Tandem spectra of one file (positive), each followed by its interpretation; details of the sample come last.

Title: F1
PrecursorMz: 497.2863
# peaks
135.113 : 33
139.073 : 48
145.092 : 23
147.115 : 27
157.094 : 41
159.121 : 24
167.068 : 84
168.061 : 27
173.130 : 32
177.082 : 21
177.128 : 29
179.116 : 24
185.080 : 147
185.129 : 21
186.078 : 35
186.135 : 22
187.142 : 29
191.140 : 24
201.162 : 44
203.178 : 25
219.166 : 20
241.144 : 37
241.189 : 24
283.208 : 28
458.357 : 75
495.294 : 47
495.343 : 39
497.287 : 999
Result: Best ion formula, uncertain: C28H42NaO6+. Retention 7.3 min.

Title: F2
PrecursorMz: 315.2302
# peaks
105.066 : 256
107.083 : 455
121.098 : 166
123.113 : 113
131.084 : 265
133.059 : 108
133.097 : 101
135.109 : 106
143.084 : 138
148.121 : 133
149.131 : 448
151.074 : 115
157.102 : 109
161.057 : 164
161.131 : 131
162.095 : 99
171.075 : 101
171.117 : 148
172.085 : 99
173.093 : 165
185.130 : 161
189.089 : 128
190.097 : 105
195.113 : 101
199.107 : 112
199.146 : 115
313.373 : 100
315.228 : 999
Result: Fragments with one fitting formula: 171.117 C13H15+. Retention 7.3 min.

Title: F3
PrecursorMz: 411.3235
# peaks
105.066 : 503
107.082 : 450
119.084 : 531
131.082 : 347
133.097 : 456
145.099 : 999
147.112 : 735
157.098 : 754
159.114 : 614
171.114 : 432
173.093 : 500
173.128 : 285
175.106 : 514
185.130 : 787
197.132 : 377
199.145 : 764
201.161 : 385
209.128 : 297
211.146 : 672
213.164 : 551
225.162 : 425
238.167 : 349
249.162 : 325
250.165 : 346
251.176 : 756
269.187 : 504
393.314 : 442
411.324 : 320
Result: Best ion formula, uncertain: C28H43O2+. A better scan would help confirm this. Some main peaks are unassigned, so the spectrum may be mixed. Retention 7.4 min.

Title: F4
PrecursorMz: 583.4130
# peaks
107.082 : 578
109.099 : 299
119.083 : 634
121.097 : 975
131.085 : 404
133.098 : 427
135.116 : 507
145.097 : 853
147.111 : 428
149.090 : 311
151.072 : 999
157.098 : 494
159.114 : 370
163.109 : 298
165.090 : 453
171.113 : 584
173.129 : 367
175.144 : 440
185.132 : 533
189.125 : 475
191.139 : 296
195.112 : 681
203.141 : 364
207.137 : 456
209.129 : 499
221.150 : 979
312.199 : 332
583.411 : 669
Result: Best ion formula, uncertain: C40H55O3+. This spectrum alone may not be enough to confirm it. Some main peaks are unassigned, so the spectrum may be mixed. Retention 7.3 min.

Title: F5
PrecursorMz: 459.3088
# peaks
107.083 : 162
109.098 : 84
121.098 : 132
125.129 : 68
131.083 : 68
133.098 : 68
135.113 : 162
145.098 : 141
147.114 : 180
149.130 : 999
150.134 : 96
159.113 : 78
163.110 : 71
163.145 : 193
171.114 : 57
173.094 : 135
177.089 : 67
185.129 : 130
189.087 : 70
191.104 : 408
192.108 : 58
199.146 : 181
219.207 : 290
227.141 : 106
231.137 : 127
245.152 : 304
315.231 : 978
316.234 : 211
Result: Best ion formula, uncertain: C28H43O5+. A better scan would help confirm this. Some main peaks are unassigned, so the spectrum may be mixed. Retention 7.3 min.

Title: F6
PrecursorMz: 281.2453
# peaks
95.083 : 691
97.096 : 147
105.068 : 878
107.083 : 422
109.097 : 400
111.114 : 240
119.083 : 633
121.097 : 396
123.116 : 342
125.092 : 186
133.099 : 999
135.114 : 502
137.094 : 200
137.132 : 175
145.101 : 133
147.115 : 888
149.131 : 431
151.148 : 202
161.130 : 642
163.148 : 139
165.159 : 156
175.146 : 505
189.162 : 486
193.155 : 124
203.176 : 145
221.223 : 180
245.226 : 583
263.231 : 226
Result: Neutral losses: C2H4O2 to 221.223. Fragments with one fitting formula: 137.132 C10H17+, 121.097 C4H13N2O2+. Retention 7.4 min.

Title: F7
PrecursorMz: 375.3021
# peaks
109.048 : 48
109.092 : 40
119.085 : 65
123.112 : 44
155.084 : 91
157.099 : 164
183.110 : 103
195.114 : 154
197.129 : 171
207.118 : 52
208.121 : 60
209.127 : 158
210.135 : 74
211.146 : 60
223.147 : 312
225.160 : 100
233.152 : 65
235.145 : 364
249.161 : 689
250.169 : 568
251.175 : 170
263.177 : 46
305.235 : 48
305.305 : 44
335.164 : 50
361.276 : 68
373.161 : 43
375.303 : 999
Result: Formula candidates: C21H44O3P+, score 0.09. Fragments with one fitting formula: 119.085 C9H11+. Retention 7.4 min.

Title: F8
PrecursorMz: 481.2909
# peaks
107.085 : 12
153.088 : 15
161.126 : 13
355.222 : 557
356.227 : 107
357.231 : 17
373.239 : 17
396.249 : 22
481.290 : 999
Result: Best ion formula, uncertain: C28H42NaO5+. A better scan would help confirm this. Retention 7.3 min.

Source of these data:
Source: Atta texana
Acquired on: maXis
Study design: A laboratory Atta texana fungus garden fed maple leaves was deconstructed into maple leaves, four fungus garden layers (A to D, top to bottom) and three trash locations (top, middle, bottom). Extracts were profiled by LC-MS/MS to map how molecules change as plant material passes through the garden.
Material: fungus garden
Setting: fungus garden layer A
Method: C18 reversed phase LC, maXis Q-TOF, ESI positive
Extract: dichloromethane-methanol (2:1)
Project: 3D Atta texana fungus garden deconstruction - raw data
